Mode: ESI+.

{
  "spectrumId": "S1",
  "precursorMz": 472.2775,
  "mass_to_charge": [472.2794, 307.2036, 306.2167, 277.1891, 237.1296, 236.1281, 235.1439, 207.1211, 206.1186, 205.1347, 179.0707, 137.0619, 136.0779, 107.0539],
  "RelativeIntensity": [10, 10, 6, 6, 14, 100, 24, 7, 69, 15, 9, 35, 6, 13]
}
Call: Best ion formula, uncertain: C26H38N3O5+. Retention 209 s.
Structure candidates for C26H37N3O5 [M+H]+, most likely first: COc1cc(CCC(=O)NCCCN(CCCCN)C(=O)CCc2ccc(O)cc2)ccc1O (in silico): 0.07; COc1cc(CCC(=O)NCCCCNCCCNC(=O)CCc2ccc(O)cc2)ccc1O (in silico): 0.03; something else: 0.90
Fragment ions: m/z 179.0707 C10H11O3+; m/z 205.1347 C12H17N2O+; m/z 206.1186 C12H16NO2+; m/z 235.1439 C13H19N2O2+; m/z 236.1281 C13H18NO3+; m/z 306.2167 C17H28N3O2+ loss of C9H10O3; m/z 307.2036 C17H27N2O3+ loss of C9H11NO2; m/z 472.2794 C26H38N3O5+ (precursor)

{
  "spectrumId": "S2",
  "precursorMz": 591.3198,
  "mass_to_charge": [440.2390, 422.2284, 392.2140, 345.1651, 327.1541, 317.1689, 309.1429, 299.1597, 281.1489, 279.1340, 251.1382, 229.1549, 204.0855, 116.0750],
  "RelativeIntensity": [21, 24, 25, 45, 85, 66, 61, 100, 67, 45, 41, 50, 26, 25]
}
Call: Ion C26H47N4O11+, likely [M+H]+ of C26H46N4O11; structure open. Retention 209 s.
Fragment ions: m/z 229.1549 C11H21N2O3+; m/z 251.1382 C13H19N2O3+; m/z 279.1340 C14H19N2O4+; m/z 281.1489 C14H21N2O4+; m/z 299.1597 C14H23N2O5+; m/z 345.1651 C15H25N2O7+; m/z 440.2390 C21H34N3O7+ loss of C5H13NO4

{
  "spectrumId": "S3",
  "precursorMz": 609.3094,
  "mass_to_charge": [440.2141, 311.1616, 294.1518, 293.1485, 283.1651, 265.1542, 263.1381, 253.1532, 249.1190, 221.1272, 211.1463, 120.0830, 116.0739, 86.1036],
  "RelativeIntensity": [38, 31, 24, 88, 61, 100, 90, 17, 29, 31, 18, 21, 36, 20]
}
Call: Best ion formula, uncertain: C29H45N4O10+. Retention 209 s.
Fragment ions: m/z 221.1272 C12H17N2O2+; m/z 249.1190 C8H17N4O5+; m/z 263.1381 C14H19N2O3+; m/z 265.1542 C14H21N2O3+; m/z 283.1651 C14H23N2O4+; m/z 293.1485 C15H21N2O4+; m/z 311.1616 C15H23N2O5+

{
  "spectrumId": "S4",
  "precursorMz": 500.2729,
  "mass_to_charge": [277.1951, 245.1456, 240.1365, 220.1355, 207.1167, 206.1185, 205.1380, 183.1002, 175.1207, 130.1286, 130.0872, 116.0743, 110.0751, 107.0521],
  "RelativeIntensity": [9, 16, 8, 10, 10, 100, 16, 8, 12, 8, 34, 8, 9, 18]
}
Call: Ion C27H38N3O6+, likely [M+H]+ of C27H37N3O6; structure open. Retention 209 s.
Structure candidates for C27H37N3O6 [M+H]+, most likely first: O=C(CO)NCCCCN(CCCNC(=O)CCc1ccc(O)cc1)C(=O)CCc1ccc(O)cc1 (in silico): 0.13; something else: 0.87
Fragment ions: m/z 130.0872 C6H12NO2+; m/z 206.1185 C12H16NO2+; m/z 207.1167 C16H15+; m/z 277.1951 C21H25+

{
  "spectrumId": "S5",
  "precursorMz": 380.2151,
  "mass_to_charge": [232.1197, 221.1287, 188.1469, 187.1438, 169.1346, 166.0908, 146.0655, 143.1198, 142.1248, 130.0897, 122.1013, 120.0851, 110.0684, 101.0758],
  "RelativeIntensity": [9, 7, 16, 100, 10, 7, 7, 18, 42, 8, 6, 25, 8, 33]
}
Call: Best ion formula, uncertain: C19H30N3O5+. Some main peaks are unassigned, so the spectrum may be mixed. Retention 210 s.

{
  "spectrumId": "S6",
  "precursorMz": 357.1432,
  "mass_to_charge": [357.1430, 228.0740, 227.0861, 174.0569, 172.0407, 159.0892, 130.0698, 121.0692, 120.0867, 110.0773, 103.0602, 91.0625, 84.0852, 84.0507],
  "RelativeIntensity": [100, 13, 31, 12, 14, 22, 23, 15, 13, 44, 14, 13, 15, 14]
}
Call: Unknown. Retention 212 s.

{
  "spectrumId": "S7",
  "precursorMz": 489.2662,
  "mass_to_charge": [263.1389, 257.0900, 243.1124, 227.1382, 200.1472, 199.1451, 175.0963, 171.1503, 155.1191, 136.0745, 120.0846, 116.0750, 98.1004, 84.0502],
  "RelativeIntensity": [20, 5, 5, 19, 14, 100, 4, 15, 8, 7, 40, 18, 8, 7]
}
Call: Best ion formula, uncertain: C25H37N4O6+. Retention 212 s.
Fragment ions: m/z 155.1191 C8H15N2O+; m/z 171.1503 C9H19N2O+; m/z 175.0963 C8H15O4+; m/z 199.1451 C10H19N2O2+; m/z 227.1382 C11H19N2O3+; m/z 243.1124 C14H15N2O2+; m/z 263.1389 C14H19N2O3+

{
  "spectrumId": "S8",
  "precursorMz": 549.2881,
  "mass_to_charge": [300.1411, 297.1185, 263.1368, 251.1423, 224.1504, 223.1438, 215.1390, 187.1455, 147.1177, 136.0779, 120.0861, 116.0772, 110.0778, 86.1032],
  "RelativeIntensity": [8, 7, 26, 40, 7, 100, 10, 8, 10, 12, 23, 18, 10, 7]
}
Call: Fragments with one fitting formula: 147.1177 C11H15+. Retention 212 s.

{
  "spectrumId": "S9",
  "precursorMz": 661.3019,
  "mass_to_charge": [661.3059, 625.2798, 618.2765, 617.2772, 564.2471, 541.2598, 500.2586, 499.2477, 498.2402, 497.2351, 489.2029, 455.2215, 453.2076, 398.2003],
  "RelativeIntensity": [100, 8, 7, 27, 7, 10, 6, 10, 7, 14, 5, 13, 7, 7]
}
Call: Best ion formula, uncertain: C30H46N4NaO11+. Retention 213 s.
Fragment ions: m/z 398.2003 C16H32NO10+; m/z 499.2477 C27H35N2O7+ loss of C3H11N2NaO4; m/z 541.2598 C25H42NaO11+ loss of C5H4N4; m/z 564.2471 C28H38NO11+ loss of C2H8N3Na; m/z 617.2772 C28H42N4NaO10+ loss of C2H4O; m/z 618.2765 C29H43N2NaO11+•; m/z 661.3059 C30H46N4NaO11+ (precursor)

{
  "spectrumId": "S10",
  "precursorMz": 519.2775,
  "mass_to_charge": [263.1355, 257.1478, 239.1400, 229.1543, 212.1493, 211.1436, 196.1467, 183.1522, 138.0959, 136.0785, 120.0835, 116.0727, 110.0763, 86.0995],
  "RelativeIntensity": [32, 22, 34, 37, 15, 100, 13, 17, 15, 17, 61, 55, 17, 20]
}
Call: Best ion formula, uncertain: C26H39N4O7+. Retention 216 s.
Fragment ions: m/z 211.1436 C11H19N2O2+; m/z 229.1543 C11H21N2O3+; m/z 239.1400 C12H19N2O3+; m/z 257.1478 C7H21N4O6+; m/z 263.1355 C9H19N4O5+

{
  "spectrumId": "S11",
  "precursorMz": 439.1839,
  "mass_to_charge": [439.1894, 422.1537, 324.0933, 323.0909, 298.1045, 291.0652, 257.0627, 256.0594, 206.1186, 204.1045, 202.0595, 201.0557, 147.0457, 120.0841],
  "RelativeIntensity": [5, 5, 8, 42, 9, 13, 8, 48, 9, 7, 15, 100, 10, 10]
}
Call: Ion C24H27N2O6+, likely [M+H]+ of C24H26N2O6; structure open. Retention 217 s.
Fragment ions: m/z 201.0557 C12H9O3+; m/z 206.1186 C12H16NO2+; m/z 256.0594 C14H10NO4+ loss of C10H17NO2; m/z 291.0652 C18H11O4+ loss of C6H16N2O2; m/z 323.0909 C19H15O5+ loss of C5H12N2O; m/z 439.1894 C24H27N2O6+ (precursor)

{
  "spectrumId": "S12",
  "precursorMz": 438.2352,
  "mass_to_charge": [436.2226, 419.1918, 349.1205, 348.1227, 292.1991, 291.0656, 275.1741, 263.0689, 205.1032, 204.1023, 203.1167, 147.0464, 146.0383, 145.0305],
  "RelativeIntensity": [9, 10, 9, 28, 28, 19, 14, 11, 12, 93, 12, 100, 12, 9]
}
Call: Best ion formula, uncertain: C25H32N3O4+. This scan alone may not settle the call. Some main peaks are unassigned, so the spectrum may be mixed. Retention 220 s.

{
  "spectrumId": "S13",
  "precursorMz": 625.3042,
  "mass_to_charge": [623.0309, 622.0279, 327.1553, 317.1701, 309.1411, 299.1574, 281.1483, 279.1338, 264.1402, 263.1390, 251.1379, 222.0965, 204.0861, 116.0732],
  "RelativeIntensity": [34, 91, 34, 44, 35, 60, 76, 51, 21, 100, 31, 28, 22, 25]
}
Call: Ion C29H45N4O11+, likely [M+H]+ of C29H44N4O11; structure open. Retention 223 s.
Structure candidates for C29H44N4O11 [M+H]+, most likely first: CC(C)CC(NC(=O)C(CO)NCC(=O)C(O)C(O)C(O)CO)C(=O)NC(Cc1ccccc1)C(=O)N1CCCC1C(=O)O (in silico): 0.08; CCC(C)C(NC(=O)C(CO)NCC(=O)C(O)C(O)C(O)CO)C(=O)NC(Cc1ccccc1)C(=O)N1CCCC1C(=O)O (in silico): 0.06; something else: 0.86
Fragment ions: m/z 204.0861 C8H14NO5+; m/z 222.0965 C8H16NO6+; m/z 251.1379 C13H19N2O3+; m/z 263.1390 C14H19N2O3+; m/z 279.1338 C14H19N2O4+; m/z 281.1483 C14H21N2O4+; m/z 299.1574 C9H23N4O7+; m/z 317.1701 C14H25N2O6+; m/z 327.1553 C15H23N2O6+

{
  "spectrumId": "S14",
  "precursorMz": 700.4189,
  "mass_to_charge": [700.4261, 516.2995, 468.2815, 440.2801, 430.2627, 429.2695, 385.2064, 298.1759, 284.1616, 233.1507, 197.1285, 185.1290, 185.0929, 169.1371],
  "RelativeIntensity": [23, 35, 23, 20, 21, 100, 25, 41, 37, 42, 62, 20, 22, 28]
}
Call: Best ion formula, uncertain: C32H58N7O10+. Retention 224 s.
Fragment ions: m/z 185.0929 C8H13N2O3+; m/z 185.1290 C9H17N2O2+; m/z 197.1285 C10H17N2O2+; m/z 440.2801 C16H38N7O7+; m/z 700.4261 C32H58N7O10+ (precursor)

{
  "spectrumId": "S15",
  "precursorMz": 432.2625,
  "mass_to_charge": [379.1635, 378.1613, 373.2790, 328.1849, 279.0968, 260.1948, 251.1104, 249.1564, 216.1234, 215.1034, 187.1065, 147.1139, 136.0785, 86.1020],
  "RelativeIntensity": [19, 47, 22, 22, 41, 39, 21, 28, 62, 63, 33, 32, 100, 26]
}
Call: Unknown. Retention 224 s.

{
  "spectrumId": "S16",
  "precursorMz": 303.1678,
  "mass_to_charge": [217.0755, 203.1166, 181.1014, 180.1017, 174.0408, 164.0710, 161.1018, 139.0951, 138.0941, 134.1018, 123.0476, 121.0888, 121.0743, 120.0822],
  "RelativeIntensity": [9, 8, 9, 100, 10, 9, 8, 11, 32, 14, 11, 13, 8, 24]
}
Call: Fragments with one fitting formula: 120.0822 C8H10N+. Retention 225 s.

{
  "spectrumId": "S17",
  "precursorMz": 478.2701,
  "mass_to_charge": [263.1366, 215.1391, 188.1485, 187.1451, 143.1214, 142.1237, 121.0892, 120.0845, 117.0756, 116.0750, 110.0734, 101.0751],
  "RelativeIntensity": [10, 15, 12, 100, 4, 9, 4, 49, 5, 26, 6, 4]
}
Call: Best ion formula, uncertain: C24H37N4O6+. What was isolated is the M+1 isotope of that ion. Retention 225 s.

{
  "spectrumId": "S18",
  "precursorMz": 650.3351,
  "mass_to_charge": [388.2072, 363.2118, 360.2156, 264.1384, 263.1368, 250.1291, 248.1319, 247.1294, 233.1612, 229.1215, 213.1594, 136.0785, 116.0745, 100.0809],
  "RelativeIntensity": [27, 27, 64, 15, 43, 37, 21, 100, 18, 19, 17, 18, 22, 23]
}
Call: Ion C31H48N5O10+, likely [M+H]+ of C31H47N5O10; structure open. Retention 229 s.
Fragment ions: m/z 213.1594 C11H21N2O2+; m/z 233.1612 C9H21N4O3+; m/z 247.1294 C10H19N2O5+

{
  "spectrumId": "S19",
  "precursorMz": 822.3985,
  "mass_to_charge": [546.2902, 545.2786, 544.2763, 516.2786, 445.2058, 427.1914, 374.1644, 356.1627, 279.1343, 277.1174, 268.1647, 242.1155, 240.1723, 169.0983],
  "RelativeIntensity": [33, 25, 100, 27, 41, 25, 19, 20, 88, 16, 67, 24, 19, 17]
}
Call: Ion C41H56N7O11+, likely [M+H]+ of C41H55N7O11; structure open. Retention 233 s.
Fragment ions: m/z 169.0983 C8H13N2O2+

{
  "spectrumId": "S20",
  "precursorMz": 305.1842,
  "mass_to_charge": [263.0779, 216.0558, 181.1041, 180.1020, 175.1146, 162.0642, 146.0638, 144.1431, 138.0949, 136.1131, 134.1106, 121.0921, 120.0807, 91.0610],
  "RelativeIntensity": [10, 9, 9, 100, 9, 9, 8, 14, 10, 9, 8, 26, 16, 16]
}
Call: Ion C17H25N2O3+, likely [M+H]+ of C17H24N2O3; structure open. Retention 233 s.
Fragment ions: m/z 120.0807 C8H10N+ loss of C9H15NO3; m/z 136.1131 C9H14N+ loss of C8H11NO3; m/z 180.1020 C10H14NO2+ loss of C7H11NO

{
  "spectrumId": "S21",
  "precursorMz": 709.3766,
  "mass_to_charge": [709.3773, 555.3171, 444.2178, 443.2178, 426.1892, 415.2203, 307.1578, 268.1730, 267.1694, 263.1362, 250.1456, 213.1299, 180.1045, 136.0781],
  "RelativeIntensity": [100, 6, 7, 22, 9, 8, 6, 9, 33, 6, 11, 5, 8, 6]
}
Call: Unassigned. Retention 234 s.

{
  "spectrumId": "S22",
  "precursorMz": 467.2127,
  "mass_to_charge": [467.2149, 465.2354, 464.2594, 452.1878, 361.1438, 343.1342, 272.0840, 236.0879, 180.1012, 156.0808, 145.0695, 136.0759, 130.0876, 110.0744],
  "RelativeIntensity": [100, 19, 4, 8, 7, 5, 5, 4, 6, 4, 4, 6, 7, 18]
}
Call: Best ion formula, uncertain: C24H32N2NaO6+. Another ion of the same compound would help confirm this. Retention 236 s.
Fragment ions: m/z 130.0876 C6H12NO2+; m/z 136.0759 C8H10NO+; m/z 156.0808 C11H10N+; m/z 236.0879 C10H15NNaO4+; m/z 343.1342 C23H19O3+ loss of CH13N2NaO3; m/z 467.2149 C24H32N2NaO6+ (precursor)

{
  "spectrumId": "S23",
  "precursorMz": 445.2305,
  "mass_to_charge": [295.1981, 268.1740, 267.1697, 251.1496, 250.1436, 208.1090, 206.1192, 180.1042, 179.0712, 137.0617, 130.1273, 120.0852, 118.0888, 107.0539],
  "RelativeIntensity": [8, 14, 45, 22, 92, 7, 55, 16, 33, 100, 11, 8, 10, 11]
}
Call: Ion C24H33N2O6+, likely [M+H]+ of C24H32N2O6; structure open. Retention 236 s.
Structure candidates for C24H32N2O6 [M+H]+, most likely first: JBIR-94, COc1cc(CCC(=O)NCCCCNC(=O)CCc2ccc(O)c(OC)c2)ccc1O: 0.38; something else: 0.62
Fragment ions: m/z 179.0712 C10H11O3+; m/z 206.1192 C12H16NO2+; m/z 250.1436 C14H20NO3+ loss of C10H13NO3; m/z 267.1697 C14H23N2O3+ loss of C10H10O3

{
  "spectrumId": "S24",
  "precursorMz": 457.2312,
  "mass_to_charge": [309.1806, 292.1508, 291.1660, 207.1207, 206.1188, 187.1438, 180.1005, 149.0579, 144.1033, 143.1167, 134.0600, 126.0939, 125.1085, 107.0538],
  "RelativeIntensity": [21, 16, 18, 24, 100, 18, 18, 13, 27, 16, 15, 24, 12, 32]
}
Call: Fragments with one fitting formula: 144.1033 C7H14NO2+, 125.1085 C7H13N2+. Retention 238 s.

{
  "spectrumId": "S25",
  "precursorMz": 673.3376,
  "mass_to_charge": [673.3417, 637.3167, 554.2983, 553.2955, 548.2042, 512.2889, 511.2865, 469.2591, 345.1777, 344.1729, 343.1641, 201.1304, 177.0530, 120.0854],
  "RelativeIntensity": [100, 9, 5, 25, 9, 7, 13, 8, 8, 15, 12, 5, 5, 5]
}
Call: Ion C32H50N4NaO10+, likely [M+Na]+ of C32H50N4O10; structure open. Another ion of the same compound would help confirm this. Retention 239 s.
Fragment ions: m/z 177.0530 C8H10NaO3+; m/z 673.3417 C32H50N4NaO10+ (precursor)

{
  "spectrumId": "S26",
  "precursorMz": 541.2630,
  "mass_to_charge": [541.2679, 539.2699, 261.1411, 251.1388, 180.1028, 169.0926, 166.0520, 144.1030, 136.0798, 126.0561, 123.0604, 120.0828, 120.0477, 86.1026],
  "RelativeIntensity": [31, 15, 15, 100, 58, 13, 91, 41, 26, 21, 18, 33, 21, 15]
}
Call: Fragments with one fitting formula: 144.1030 C7H14NO2+, 126.0561 C6H8NO2+. Retention 239 s.

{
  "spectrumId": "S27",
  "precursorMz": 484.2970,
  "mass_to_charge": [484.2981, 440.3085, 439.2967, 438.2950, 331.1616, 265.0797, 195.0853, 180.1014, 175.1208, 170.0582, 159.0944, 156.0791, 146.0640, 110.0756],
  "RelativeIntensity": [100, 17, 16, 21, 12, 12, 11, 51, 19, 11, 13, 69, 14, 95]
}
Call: Mass differences fit CO2 to 440.3085, CH2O2 to 438.2950. Retention 240 s.

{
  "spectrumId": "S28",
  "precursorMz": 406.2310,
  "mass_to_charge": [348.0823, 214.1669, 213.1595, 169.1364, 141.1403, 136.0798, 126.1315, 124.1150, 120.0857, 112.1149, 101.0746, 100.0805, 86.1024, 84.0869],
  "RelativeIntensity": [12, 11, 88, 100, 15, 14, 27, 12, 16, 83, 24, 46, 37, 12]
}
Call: Best ion formula, uncertain: C21H32N3O5+. This scan alone may not settle the call. Some main peaks are unassigned, so the spectrum may be mixed. Retention 243 s.

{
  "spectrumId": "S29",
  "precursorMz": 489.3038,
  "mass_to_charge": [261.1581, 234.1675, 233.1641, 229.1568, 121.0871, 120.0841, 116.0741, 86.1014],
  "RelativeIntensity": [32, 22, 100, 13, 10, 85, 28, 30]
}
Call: Composition C26H41N4O5+; not identified further. Retention 245 s.

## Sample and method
Sample origin: Mus musculus
MS platform: maXis 4G
Preparation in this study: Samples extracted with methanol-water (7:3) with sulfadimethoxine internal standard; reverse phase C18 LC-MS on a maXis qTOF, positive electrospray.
Sample metadata: time: time point 1; treatment: glycocholic acid gavage; material: feces; extract: methanol-water (7:3)
Dataset: Bile acids gavage experiment
